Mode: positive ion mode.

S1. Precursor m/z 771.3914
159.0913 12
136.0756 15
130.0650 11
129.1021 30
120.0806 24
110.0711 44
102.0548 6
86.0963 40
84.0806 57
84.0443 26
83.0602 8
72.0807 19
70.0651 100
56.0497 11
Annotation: Small ions: 159.0913 C10H11N2+, 136.0756 C8H10NO+, 130.0650 C9H8N+, 110.0711 C5H8N3+, 102.0548 C4H8NO2+, 86.0963 C5H12N+, 84.0806 C5H10N+, 84.0443 C4H6NO+, 83.0602 C4H7N2+, 72.0807 C4H10N+, 70.0651 C4H8N+, 56.0497 C3H6N+. RT = 291 s

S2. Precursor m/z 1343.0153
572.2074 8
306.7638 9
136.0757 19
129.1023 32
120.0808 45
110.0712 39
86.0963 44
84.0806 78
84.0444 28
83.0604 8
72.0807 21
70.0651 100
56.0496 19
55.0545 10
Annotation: Small ions: 136.0757 C8H10NO+, 110.0712 C5H8N3+, 86.0963 C5H12N+, 84.0806 C5H10N+, 84.0444 C4H6NO+, 83.0604 C4H7N2+, 72.0807 C4H10N+, 70.0651 C4H8N+, 56.0496 C3H6N+, 55.0545 C4H7+. RT = 292 s

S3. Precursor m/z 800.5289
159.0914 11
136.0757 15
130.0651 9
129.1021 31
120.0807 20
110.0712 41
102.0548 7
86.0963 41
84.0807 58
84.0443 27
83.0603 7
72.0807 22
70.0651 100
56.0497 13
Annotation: Best ion formula, uncertain: C42H70N7O8+. Another ion of the same compound would help confirm this. RT = 293 s.
Annotated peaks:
- 159.0914: C10H11N2+
- 136.0757: C8H10NO+
- 130.0651: C9H8N+
- 110.0712: C5H8N3+
- 102.0548: C4H8NO2+
- 86.0963: C5H12N+
- 84.0807: C5H10N+
- 84.0443: C4H6NO+
- 83.0603: C4H7N2+
- 72.0807: C4H10N+
- 70.0651: C4H8N+
- 56.0497: C3H6N+

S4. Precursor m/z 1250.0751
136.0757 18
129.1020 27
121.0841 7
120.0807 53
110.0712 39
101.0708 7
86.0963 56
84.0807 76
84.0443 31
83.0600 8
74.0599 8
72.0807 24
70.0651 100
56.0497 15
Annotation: Small ions: 136.0757 C8H10NO+, 110.0712 C5H8N3+, 101.0708 C4H9N2O+, 86.0963 C5H12N+, 84.0807 C5H10N+, 84.0443 C4H6NO+, 83.0600 C4H7N2+, 74.0599 C3H8NO+, 72.0807 C4H10N+, 70.0651 C4H8N+, 56.0497 C3H6N+. RT = 293 s

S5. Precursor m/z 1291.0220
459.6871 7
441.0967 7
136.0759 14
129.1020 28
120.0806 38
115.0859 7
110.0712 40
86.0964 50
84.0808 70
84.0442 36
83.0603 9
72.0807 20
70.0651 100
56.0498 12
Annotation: Small ions: 136.0759 C8H10NO+, 115.0859 C5H11N2O+, 110.0712 C5H8N3+, 86.0964 C5H12N+, 84.0808 C5H10N+, 84.0442 C4H6NO+, 83.0603 C4H7N2+, 72.0807 C4H10N+, 70.0651 C4H8N+, 56.0498 C3H6N+. RT = 294 s

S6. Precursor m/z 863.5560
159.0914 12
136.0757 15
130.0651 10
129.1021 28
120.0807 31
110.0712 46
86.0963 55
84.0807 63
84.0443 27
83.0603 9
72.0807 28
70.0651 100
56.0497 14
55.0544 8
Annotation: Small ions: 159.0914 C10H11N2+, 136.0757 C8H10NO+, 130.0651 C9H8N+, 110.0712 C5H8N3+, 86.0963 C5H12N+, 84.0807 C5H10N+, 84.0443 C4H6NO+, 83.0603 C4H7N2+, 72.0807 C4H10N+, 70.0651 C4H8N+, 56.0497 C3H6N+, 55.0544 C4H7+. RT = 295 s

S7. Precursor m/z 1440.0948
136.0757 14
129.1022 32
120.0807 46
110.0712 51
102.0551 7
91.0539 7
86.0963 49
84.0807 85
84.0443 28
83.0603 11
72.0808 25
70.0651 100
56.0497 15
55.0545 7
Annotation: Small ions: 136.0757 C8H10NO+, 110.0712 C5H8N3+, 102.0551 C4H8NO2+, 91.0539 C7H7+, 86.0963 C5H12N+, 84.0807 C5H10N+, 84.0443 C4H6NO+, 83.0603 C4H7N2+, 72.0808 C4H10N+, 70.0651 C4H8N+, 56.0497 C3H6N+, 55.0545 C4H7+. RT = 295 s

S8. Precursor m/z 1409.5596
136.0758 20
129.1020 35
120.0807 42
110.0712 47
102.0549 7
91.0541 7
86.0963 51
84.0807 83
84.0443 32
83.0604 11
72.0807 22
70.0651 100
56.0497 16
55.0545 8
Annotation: Small ions: 136.0758 C8H10NO+, 110.0712 C5H8N3+, 102.0549 C4H8NO2+, 91.0541 C7H7+, 86.0963 C5H12N+, 84.0807 C5H10N+, 84.0443 C4H6NO+, 83.0604 C4H7N2+, 72.0807 C4H10N+, 70.0651 C4H8N+, 56.0497 C3H6N+, 55.0545 C4H7+. RT = 295 s

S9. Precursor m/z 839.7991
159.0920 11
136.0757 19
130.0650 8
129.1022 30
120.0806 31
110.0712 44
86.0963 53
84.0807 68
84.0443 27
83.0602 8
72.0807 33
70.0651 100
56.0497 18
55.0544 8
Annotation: Small ions: 159.0920 C10H11N2+, 136.0757 C8H10NO+, 130.0650 C9H8N+, 110.0712 C5H8N3+, 86.0963 C5H12N+, 84.0807 C5H10N+, 84.0443 C4H6NO+, 83.0602 C4H7N2+, 72.0807 C4H10N+, 70.0651 C4H8N+, 56.0497 C3H6N+, 55.0544 C4H7+. RT = 296 s

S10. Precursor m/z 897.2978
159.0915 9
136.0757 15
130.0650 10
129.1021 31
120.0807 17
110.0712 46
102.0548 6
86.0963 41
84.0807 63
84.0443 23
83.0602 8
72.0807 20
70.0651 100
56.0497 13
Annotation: Small ions: 159.0915 C10H11N2+, 136.0757 C8H10NO+, 130.0650 C9H8N+, 110.0712 C5H8N3+, 102.0548 C4H8NO2+, 86.0963 C5H12N+, 84.0807 C5H10N+, 84.0443 C4H6NO+, 83.0602 C4H7N2+, 72.0807 C4H10N+, 70.0651 C4H8N+, 56.0497 C3H6N+. RT = 296 s

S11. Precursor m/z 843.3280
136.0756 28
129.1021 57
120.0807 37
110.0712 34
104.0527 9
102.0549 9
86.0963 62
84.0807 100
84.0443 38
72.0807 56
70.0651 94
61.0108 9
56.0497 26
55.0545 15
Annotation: Small ions: 136.0756 C8H10NO+, 110.0712 C5H8N3+, 102.0549 C4H8NO2+, 86.0963 C5H12N+, 84.0807 C5H10N+, 84.0443 C4H6NO+, 72.0807 C4H10N+, 70.0651 C4H8N+, 56.0497 C3H6N+, 55.0545 C4H7+. RT = 296 s

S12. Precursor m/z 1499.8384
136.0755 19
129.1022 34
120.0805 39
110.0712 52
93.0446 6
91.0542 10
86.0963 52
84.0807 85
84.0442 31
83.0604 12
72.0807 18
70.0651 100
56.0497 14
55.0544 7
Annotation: Small ions: 136.0755 C8H10NO+, 110.0712 C5H8N3+, 93.0446 C5H5N2+, 91.0542 C7H7+, 86.0963 C5H12N+, 84.0807 C5H10N+, 84.0442 C4H6NO+, 83.0604 C4H7N2+, 72.0807 C4H10N+, 70.0651 C4H8N+, 56.0497 C3H6N+, 55.0544 C4H7+. RT = 296 s

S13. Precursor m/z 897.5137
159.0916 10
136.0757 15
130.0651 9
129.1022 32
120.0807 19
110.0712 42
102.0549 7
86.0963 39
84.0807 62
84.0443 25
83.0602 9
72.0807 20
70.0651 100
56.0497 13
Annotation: Small ions: 159.0916 C10H11N2+, 136.0757 C8H10NO+, 130.0651 C9H8N+, 110.0712 C5H8N3+, 102.0549 C4H8NO2+, 86.0963 C5H12N+, 84.0807 C5H10N+, 84.0443 C4H6NO+, 83.0602 C4H7N2+, 72.0807 C4H10N+, 70.0651 C4H8N+, 56.0497 C3H6N+. RT = 297 s

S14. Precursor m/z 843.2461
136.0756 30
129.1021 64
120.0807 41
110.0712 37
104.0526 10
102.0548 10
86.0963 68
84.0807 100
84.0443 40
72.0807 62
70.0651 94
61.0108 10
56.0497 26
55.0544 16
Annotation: Small ions: 136.0756 C8H10NO+, 110.0712 C5H8N3+, 102.0548 C4H8NO2+, 86.0963 C5H12N+, 84.0807 C5H10N+, 84.0443 C4H6NO+, 72.0807 C4H10N+, 70.0651 C4H8N+, 56.0497 C3H6N+, 55.0544 C4H7+. RT = 297 s

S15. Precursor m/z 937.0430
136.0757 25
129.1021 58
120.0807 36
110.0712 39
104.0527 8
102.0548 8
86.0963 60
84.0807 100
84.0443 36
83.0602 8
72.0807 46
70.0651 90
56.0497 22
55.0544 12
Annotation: Small ions: 136.0757 C8H10NO+, 110.0712 C5H8N3+, 102.0548 C4H8NO2+, 86.0963 C5H12N+, 84.0807 C5H10N+, 84.0443 C4H6NO+, 83.0602 C4H7N2+, 72.0807 C4H10N+, 70.0651 C4H8N+, 56.0497 C3H6N+, 55.0544 C4H7+. RT = 297 s

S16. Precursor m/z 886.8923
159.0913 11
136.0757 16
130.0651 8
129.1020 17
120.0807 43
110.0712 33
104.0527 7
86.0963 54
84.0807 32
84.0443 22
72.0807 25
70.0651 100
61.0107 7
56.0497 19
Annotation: Small ions: 159.0913 C10H11N2+, 136.0757 C8H10NO+, 130.0651 C9H8N+, 110.0712 C5H8N3+, 86.0963 C5H12N+, 84.0807 C5H10N+, 84.0443 C4H6NO+, 72.0807 C4H10N+, 70.0651 C4H8N+, 56.0497 C3H6N+. RT = 297 s

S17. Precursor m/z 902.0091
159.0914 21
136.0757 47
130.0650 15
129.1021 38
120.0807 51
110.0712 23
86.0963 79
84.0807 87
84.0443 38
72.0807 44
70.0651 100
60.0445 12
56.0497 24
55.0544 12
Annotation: Small ions: 159.0914 C10H11N2+, 136.0757 C8H10NO+, 130.0650 C9H8N+, 110.0712 C5H8N3+, 86.0963 C5H12N+, 84.0807 C5H10N+, 84.0443 C4H6NO+, 72.0807 C4H10N+, 70.0651 C4H8N+, 60.0445 C2H6NO+, 56.0497 C3H6N+, 55.0544 C4H7+. RT = 297 s

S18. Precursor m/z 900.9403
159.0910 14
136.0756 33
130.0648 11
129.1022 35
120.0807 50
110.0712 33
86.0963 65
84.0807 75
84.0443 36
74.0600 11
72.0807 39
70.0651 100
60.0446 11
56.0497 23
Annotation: Small ions: 159.0910 C10H11N2+, 136.0756 C8H10NO+, 130.0648 C9H8N+, 110.0712 C5H8N3+, 86.0963 C5H12N+, 84.0807 C5H10N+, 84.0443 C4H6NO+, 74.0600 C3H8NO+, 72.0807 C4H10N+, 70.0651 C4H8N+, 60.0446 C2H6NO+, 56.0497 C3H6N+. RT = 298 s

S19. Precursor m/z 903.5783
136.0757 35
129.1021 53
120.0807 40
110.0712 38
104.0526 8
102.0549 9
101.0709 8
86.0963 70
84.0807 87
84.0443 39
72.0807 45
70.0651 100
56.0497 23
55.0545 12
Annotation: Small ions: 136.0757 C8H10NO+, 110.0712 C5H8N3+, 102.0549 C4H8NO2+, 101.0709 C4H9N2O+, 86.0963 C5H12N+, 84.0807 C5H10N+, 84.0443 C4H6NO+, 72.0807 C4H10N+, 70.0651 C4H8N+, 56.0497 C3H6N+, 55.0545 C4H7+. RT = 298 s

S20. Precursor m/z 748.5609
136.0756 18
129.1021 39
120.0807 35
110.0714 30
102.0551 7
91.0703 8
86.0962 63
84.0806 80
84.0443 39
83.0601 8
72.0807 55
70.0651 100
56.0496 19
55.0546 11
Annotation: Small ions: 136.0756 C8H10NO+, 110.0714 C5H8N3+, 102.0551 C4H8NO2+, 86.0962 C5H12N+, 84.0806 C5H10N+, 84.0443 C4H6NO+, 83.0601 C4H7N2+, 72.0807 C4H10N+, 70.0651 C4H8N+, 56.0496 C3H6N+, 55.0546 C4H7+. RT = 298 s

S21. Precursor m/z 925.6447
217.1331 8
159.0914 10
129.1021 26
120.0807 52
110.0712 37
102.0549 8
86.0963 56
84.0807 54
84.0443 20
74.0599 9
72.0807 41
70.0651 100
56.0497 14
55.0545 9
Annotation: Small ions: 159.0914 C10H11N2+, 110.0712 C5H8N3+, 102.0549 C4H8NO2+, 86.0963 C5H12N+, 84.0807 C5H10N+, 84.0443 C4H6NO+, 74.0599 C3H8NO+, 72.0807 C4H10N+, 70.0651 C4H8N+, 56.0497 C3H6N+, 55.0545 C4H7+. RT = 298 s

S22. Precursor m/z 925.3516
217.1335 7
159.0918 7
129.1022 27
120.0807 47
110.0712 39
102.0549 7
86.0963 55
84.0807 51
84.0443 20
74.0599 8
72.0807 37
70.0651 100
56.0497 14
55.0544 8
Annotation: Small ions: 159.0918 C10H11N2+, 110.0712 C5H8N3+, 102.0549 C4H8NO2+, 86.0963 C5H12N+, 84.0807 C5H10N+, 84.0443 C4H6NO+, 74.0599 C3H8NO+, 72.0807 C4H10N+, 70.0651 C4H8N+, 56.0497 C3H6N+, 55.0544 C4H7+. RT = 298 s

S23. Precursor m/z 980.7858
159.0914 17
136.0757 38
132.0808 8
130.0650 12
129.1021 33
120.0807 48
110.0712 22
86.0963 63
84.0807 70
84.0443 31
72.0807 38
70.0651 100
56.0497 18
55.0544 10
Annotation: Small ions: 159.0914 C10H11N2+, 136.0757 C8H10NO+, 132.0808 C9H10N+, 130.0650 C9H8N+, 110.0712 C5H8N3+, 86.0963 C5H12N+, 84.0807 C5H10N+, 84.0443 C4H6NO+, 72.0807 C4H10N+, 70.0651 C4H8N+, 56.0497 C3H6N+, 55.0544 C4H7+. RT = 298 s

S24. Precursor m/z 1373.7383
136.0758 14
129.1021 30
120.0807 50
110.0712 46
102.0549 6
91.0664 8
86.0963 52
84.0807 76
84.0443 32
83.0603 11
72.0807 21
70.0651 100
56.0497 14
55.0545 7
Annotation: Small ions: 136.0758 C8H10NO+, 110.0712 C5H8N3+, 102.0549 C4H8NO2+, 86.0963 C5H12N+, 84.0807 C5H10N+, 84.0443 C4H6NO+, 83.0603 C4H7N2+, 72.0807 C4H10N+, 70.0651 C4H8N+, 56.0497 C3H6N+, 55.0545 C4H7+. RT = 299 s

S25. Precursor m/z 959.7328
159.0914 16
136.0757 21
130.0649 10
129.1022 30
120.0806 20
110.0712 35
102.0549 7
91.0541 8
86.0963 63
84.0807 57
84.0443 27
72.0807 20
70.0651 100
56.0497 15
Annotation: Small ions: 159.0914 C10H11N2+, 136.0757 C8H10NO+, 130.0649 C9H8N+, 110.0712 C5H8N3+, 102.0549 C4H8NO2+, 91.0541 C7H7+, 86.0963 C5H12N+, 84.0807 C5H10N+, 84.0443 C4H6NO+, 72.0807 C4H10N+, 70.0651 C4H8N+, 56.0497 C3H6N+. RT = 299 s

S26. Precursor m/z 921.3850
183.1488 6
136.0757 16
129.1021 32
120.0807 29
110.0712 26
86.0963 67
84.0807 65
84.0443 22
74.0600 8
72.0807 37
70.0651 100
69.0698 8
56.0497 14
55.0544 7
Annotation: Small ions: 136.0757 C8H10NO+, 110.0712 C5H8N3+, 86.0963 C5H12N+, 84.0807 C5H10N+, 84.0443 C4H6NO+, 74.0600 C3H8NO+, 72.0807 C4H10N+, 70.0651 C4H8N+, 69.0698 C5H9+, 56.0497 C3H6N+, 55.0544 C4H7+. RT = 299 s

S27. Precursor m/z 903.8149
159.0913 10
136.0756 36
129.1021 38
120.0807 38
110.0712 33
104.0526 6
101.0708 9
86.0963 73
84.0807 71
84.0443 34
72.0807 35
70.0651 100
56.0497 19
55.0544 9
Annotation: Small ions: 159.0913 C10H11N2+, 136.0756 C8H10NO+, 110.0712 C5H8N3+, 101.0708 C4H9N2O+, 86.0963 C5H12N+, 84.0807 C5H10N+, 84.0443 C4H6NO+, 72.0807 C4H10N+, 70.0651 C4H8N+, 56.0497 C3H6N+, 55.0544 C4H7+. RT = 299 s

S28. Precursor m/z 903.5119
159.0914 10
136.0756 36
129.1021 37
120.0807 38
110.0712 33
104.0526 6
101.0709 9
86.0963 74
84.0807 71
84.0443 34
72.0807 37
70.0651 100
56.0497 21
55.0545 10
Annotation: Small ions: 159.0914 C10H11N2+, 136.0756 C8H10NO+, 110.0712 C5H8N3+, 101.0709 C4H9N2O+, 86.0963 C5H12N+, 84.0807 C5H10N+, 84.0443 C4H6NO+, 72.0807 C4H10N+, 70.0651 C4H8N+, 56.0497 C3H6N+, 55.0545 C4H7+. RT = 300 s

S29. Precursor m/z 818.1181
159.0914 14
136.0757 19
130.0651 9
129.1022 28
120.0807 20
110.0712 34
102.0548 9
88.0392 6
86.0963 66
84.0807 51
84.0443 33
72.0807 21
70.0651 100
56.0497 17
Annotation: Small ions: 159.0914 C10H11N2+, 136.0757 C8H10NO+, 130.0651 C9H8N+, 110.0712 C5H8N3+, 102.0548 C4H8NO2+, 88.0392 C3H6NO2+, 86.0963 C5H12N+, 84.0807 C5H10N+, 84.0443 C4H6NO+, 72.0807 C4H10N+, 70.0651 C4H8N+, 56.0497 C3H6N+. RT = 301 s

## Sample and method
Source: Mus musculus
Instrument: Q Exactive
Study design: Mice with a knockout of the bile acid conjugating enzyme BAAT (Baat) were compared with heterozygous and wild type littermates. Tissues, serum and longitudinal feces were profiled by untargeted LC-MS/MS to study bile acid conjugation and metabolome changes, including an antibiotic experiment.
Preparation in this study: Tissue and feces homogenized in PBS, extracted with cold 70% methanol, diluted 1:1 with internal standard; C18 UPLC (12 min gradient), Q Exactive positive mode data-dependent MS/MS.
Extract: 70% methanol
Material: liver
Dataset: BAAT knockout mouse metabolome
Tags: Mouse, bile acid, BAAT
